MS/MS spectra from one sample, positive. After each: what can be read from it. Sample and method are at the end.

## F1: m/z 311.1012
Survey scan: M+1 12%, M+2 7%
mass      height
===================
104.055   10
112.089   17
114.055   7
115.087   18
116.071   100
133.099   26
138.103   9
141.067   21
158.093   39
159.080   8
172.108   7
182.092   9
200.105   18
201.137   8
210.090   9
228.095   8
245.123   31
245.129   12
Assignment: Small ions: 158.093 C6H12N3O2+, 138.103 C7H12N3+, 116.071 C5H10NO2+, 115.087 C5H11N2O+, 114.055 C5H8NO2+. No formula scored well. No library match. Eluted at 742 s. Collision energy 15.

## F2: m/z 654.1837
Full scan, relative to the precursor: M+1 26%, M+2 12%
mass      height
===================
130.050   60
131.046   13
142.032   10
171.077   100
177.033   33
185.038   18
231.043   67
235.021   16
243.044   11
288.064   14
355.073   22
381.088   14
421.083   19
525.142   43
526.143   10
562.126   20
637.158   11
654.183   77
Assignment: Losses from the precursor: NH3 to 637.158. Small ions: 171.077 C7H11N2O3+, 130.050 C5H8NO3+. No formula scored well. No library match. Eluted at 743 s. Collision energy 15.

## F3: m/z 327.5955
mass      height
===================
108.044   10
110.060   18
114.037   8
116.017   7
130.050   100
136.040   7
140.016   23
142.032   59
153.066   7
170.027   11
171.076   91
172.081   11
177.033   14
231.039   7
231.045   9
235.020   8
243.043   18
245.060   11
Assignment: Small ions: 110.060 C6H8NO+. No formula scored well. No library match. Eluted at 744 s. Collision energy 15.

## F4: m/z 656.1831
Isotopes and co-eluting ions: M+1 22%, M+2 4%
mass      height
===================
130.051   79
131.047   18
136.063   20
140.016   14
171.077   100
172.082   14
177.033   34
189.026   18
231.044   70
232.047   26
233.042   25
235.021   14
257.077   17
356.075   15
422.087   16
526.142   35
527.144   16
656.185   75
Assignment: Small ions: 171.077 C7H11N2O3+, 130.051 C5H8NO3+. No formula scored well. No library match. Eluted at 745 s. Collision energy 15.

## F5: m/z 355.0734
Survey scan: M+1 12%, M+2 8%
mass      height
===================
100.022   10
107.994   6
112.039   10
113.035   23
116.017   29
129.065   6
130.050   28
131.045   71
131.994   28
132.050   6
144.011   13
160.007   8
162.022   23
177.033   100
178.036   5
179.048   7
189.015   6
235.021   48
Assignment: Tentatively Cys-Gly disulfide, NC(CSSCC(N)C(=O)NCC(=O)O)C(=O)NCC(=O)O or a related isomer (C10H18N4O6S2, [M+H]+). Eluted at 752 s. Collision energy 15.
Structure candidates for C10H18N4O6S2 [M+H]+, most likely first: Cys-Gly disulfide, NC(CSSCC(N)C(=O)NCC(=O)O)C(=O)NCC(=O)O, p=0.40; none of these, p=0.60
Peak assignments: 100.022 C4H6NS+; 107.994 C2H6NS2+; 112.039 C5H6NO2+; 113.035 C4H5N2O2+; 116.017 C4H6NOS+; 129.065 C5H9N2O2+; 130.050 C5H8NO3+; 131.045 C4H7N2O3+; 144.011 C5H6NO2S+; 160.007 C5H6NO3S+; 162.022 C5H8NO3S+; 177.033 C5H9N2O3S+; 179.048 C5H11N2O3S+; 235.021 C7H11N2O3S2+

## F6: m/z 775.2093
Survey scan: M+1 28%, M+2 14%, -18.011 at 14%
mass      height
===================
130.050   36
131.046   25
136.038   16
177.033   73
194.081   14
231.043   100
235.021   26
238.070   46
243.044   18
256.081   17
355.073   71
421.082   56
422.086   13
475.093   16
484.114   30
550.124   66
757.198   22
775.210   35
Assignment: Ion formula probably C26H43N6O17S2+. Eluted at 754 s. Collision energy 15.
Structure candidates for C26H42N6O17S2 [M+H]+, most likely first: NC(CCC(=O)NC(CSSCC(NC(=O)CCC(NCC(=O)C(O)C(O)C(O)CO)C(=O)O)C(=O)NCC(=O)O)C(=O)NCC(=O)O)C(=O)O (in silico), p=0.17; none of these, p=0.83
Peak assignments: 130.050 C5H8NO3+; 131.046 C4H7N2O3+; 194.081 C10H12NO3+; 775.210 C26H43N6O17S2+ precursor

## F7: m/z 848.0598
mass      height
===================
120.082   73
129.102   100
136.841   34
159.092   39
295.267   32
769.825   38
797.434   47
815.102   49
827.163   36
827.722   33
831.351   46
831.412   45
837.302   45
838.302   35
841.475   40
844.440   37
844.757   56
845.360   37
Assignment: Small ions: 159.092 C10H11N2+, 120.082 C8H10N+. Commonly read as 159.092 (tryptophan immonium), 120.082 (phenylalanine immonium), though other structures fit. No formula scored well. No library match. The spectrum may be mixed. Eluted at 769 s. Collision energy 15.

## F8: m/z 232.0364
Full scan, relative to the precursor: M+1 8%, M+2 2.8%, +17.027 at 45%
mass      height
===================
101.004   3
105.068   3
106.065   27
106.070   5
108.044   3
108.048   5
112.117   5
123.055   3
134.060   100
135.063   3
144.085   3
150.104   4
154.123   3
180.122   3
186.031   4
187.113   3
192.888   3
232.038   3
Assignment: Ion formula probably C8H11NO5P+. A better scan would help confirm this. Eluted at 770 s. Collision energy 15.
Structure candidates, most likely first: Pyridoxine phosphate, Cc1ncc(COP(=O)(O)O)c(CO)c1O as [M+H-H2O]+, p=0.30; C=C1C(=O)C(C)=NC=C1COP(=O)(O)O as [M+H]+, p=0.05; none of these, p=0.65
Peak assignments: 106.065 C7H8N+; 134.060 C8H8NO+; 232.038 C8H11NO5P+ precursor

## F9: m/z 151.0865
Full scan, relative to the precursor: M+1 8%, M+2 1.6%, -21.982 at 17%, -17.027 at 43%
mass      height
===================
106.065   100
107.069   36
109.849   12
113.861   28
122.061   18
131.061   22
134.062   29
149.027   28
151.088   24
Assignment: Ion formula C8H11N2O+; adduct and structure open. A better scan would help confirm this. Eluted at 775 s. Collision energy 15.

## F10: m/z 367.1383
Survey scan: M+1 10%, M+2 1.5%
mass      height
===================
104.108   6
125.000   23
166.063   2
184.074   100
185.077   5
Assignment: Likely Phosphocholine, C[N+](C)(C)CCOP(=O)([O-])O (C5H14NO4P, [2M+H]+). This ion alone may not settle the call. Eluted at 779 s. Collision energy 15.
Peak assignments: 104.108 C5H14NO+ choline; 125.000 C2H6O4P+; 184.074 C5H15NO4P+ phosphocholine head group

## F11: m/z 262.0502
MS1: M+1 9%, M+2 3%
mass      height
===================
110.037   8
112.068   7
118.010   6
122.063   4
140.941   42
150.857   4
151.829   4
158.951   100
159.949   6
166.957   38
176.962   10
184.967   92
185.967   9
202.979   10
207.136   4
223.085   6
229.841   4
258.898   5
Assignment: Reads as inorganic or metal-containing ion. Eluted at 782 s. Collision energy 15.

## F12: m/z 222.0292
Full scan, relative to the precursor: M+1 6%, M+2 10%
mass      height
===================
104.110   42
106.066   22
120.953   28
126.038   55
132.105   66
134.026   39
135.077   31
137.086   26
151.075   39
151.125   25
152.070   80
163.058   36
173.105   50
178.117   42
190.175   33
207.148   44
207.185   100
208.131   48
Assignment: Ion formula probably C5H14KNO4P+. This ion alone may not settle the call. Some main peaks are unassigned, so the spectrum may be mixed. Eluted at 784 s. Collision energy 15.

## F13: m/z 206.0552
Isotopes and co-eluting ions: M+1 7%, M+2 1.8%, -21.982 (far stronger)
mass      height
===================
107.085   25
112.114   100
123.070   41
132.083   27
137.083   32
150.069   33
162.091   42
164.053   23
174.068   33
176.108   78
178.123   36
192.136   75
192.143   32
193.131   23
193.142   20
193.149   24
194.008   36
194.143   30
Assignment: Ion formula probably C5H14NNaO4P+. This ion alone may not settle the call. Some main peaks are unassigned, so the spectrum may be mixed. Eluted at 784 s. Collision energy 15.

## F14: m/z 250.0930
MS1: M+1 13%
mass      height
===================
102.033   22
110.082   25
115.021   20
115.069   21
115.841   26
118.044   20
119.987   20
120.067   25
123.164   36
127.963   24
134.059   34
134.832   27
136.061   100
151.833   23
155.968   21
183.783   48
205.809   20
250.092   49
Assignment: Ion formula C10H12N5O3+; adduct and structure open. Possibly formed in the source. Some main peaks are unassigned, so the spectrum may be mixed. Eluted at 786 s. Collision energy 15.

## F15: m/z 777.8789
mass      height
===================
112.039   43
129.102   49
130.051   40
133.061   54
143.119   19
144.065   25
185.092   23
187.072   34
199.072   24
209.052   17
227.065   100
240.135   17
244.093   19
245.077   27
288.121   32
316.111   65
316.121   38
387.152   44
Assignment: Small ions: 144.065 C6H10NO3+, 112.039 C5H6NO2+. No formula scored well. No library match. The spectrum may be mixed. Eluted at 786 s. Collision energy 15.

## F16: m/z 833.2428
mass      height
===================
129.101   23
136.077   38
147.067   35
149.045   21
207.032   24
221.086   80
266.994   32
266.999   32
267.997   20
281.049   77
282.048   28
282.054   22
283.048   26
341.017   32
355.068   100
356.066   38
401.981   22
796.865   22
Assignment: Small ions: 136.077 C8H10NO+. Commonly read as 136.077 (tyrosine immonium), though other structures fit. No formula scored well. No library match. The spectrum may be mixed. Eluted at 789 s. Collision energy 15.

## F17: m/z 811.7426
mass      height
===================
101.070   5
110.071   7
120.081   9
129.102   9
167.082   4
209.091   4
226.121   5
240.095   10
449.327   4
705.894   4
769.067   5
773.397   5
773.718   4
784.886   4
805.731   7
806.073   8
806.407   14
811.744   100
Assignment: Small ions: 120.081 C8H10N+, 110.071 C5H8N3+, 101.070 C4H9N2O+. Commonly read as 120.081 (phenylalanine immonium), 110.071 (histidine immonium), though other structures fit. No formula scored well. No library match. The spectrum may be mixed. Eluted at 795 s. Collision energy 15.

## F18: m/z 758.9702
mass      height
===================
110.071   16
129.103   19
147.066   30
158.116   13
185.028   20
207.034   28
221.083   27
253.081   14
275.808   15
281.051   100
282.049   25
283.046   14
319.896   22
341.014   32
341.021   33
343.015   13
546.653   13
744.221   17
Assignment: Small ions: 129.103 C6H13N2O+, 110.071 C5H8N3+. Commonly read as 110.071 (histidine immonium), though other structures fit. No formula scored well. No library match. The spectrum may be mixed. Eluted at 799 s. Collision energy 15.

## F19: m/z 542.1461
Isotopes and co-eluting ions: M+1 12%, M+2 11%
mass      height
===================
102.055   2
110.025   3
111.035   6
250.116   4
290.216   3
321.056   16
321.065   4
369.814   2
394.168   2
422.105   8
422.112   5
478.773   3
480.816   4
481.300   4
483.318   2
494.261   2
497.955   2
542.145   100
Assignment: Small ions: 102.055 C4H8NO2+. No formula scored well. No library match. Eluted at 800 s. Collision energy 15.

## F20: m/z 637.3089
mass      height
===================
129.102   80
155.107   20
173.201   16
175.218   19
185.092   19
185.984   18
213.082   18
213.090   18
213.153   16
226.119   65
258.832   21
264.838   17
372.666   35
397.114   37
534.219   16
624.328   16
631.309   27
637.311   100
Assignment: Small ions: 173.201 C10H25N2+, 155.107 C9H15O2+, 129.102 C6H13N2O+. Candidate ion formulas, none certain: C27H51N4O9P2+ 0.33. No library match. The spectrum may be mixed. Eluted at 807 s. Collision energy 15.

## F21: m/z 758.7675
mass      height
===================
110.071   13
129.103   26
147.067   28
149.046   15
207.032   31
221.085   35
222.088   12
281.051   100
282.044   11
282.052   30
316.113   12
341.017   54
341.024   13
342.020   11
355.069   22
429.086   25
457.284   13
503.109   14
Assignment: Small ions: 129.103 C6H13N2O+, 110.071 C5H8N3+. No formula scored well. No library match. The spectrum may be mixed. Eluted at 809 s. Collision energy 15.

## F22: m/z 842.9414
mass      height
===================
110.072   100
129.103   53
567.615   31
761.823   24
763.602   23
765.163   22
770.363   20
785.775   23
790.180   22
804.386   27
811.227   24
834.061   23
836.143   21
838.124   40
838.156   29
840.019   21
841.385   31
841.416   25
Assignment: Small ions: 129.103 C6H13N2O+, 110.072 C5H8N3+. Commonly read as 110.072 (histidine immonium), though other structures fit. No formula scored well. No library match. The spectrum may be mixed. Eluted at 813 s. Collision energy 15.

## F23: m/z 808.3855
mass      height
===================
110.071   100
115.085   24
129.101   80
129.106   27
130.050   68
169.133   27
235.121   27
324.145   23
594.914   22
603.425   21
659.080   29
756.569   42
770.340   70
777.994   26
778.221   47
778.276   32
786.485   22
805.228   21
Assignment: Small ions: 130.050 C5H8NO3+, 110.071 C5H8N3+. Commonly read as 110.071 (histidine immonium), though other structures fit. No formula scored well. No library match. The spectrum may be mixed. Eluted at 823 s. Collision energy 15.

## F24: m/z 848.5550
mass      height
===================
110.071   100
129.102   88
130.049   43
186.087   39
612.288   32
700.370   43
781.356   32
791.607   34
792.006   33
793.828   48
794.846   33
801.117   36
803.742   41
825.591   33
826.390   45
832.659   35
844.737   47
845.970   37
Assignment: Ion formula probably C46H84KNO8P+. This ion alone may not settle the call. Some main peaks are unassigned, so the spectrum may be mixed. The spectrum may be mixed. Eluted at 825 s. Collision energy 15.

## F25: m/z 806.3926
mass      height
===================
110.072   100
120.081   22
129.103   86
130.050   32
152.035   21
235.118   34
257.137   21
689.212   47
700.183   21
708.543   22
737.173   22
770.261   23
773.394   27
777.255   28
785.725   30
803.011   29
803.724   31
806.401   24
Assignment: Small ions: 130.050 C5H8NO3+, 129.103 C6H13N2O+, 120.081 C8H10N+. Commonly read as 120.081 (phenylalanine immonium), though other structures fit. No formula scored well. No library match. The spectrum may be mixed. Eluted at 829 s. Collision energy 15.

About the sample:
Mass spectrometer: Waters SYNAPT G2-S
